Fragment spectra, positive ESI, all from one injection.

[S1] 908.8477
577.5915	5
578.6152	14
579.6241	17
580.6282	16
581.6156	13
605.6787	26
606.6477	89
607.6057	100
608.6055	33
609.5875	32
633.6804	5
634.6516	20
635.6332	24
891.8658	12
Tentative composition C57H112NO6+. What was isolated is the M+2 isotope of that ion. Retention 4354 s.

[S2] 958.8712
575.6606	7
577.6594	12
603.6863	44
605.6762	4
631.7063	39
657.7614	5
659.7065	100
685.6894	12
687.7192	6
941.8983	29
Tentative composition C61H116NO6+. A better scan would help confirm this. Retention 4354 s.

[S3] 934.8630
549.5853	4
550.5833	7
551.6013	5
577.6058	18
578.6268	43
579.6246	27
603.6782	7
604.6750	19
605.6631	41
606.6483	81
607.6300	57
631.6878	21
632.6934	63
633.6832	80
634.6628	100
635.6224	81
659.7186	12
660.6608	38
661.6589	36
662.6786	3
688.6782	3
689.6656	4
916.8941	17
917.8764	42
The ion is C59H114NO6+. What was isolated is the M+2 isotope of that ion. Retention 4354 s.

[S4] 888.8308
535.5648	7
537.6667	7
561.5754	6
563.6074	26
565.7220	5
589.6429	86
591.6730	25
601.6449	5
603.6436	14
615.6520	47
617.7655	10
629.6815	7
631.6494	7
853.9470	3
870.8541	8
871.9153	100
Tentative composition C57H110NO5+. A better scan would help confirm this. Some main peaks are unassigned, so the spectrum may be mixed. Retention 4355 s.

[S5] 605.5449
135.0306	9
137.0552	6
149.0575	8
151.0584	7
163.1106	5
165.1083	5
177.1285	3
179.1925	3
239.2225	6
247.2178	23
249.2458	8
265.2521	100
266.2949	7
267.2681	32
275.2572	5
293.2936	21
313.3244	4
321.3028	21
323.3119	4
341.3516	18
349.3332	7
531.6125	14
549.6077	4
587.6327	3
Fragment formulas: 267.2681 C18H35O+, 265.2521 C18H33O+. Tentative composition C39H73O4+. Confidence 0.57. Retention 4355 s.

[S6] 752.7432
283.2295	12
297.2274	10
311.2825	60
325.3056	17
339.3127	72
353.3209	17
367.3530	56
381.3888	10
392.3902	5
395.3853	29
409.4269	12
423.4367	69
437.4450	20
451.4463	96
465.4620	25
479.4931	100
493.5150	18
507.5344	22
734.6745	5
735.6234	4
Tentative composition C48H98NO4+. A better scan would help confirm this. Retention 4356 s.

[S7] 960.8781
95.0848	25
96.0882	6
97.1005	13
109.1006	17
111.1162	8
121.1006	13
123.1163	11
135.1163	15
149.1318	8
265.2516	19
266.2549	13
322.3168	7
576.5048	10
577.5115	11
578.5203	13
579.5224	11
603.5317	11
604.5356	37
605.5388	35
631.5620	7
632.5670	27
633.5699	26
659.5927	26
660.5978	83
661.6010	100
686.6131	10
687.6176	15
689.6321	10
The ion is C61H116NO6+. What was isolated is the M+2 isotope of that ion. Retention 4357 s.

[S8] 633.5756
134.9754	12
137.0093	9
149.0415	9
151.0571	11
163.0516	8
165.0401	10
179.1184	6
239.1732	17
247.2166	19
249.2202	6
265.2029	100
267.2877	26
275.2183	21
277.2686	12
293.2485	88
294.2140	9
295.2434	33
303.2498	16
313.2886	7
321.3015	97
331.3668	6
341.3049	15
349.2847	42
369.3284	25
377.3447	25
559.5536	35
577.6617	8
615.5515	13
Tentative composition C41H77O4+. A better scan would help confirm this. Retention 4358 s.

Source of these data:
Sample origin: Homo sapiens
Acquired on: LTQ Orbitrap Velos
Sample metadata: method: lipidomics, positive mode; material: Calu-3 2B4 cells; treatment: icMERS-CoV infection; time: 3 hours
Dataset: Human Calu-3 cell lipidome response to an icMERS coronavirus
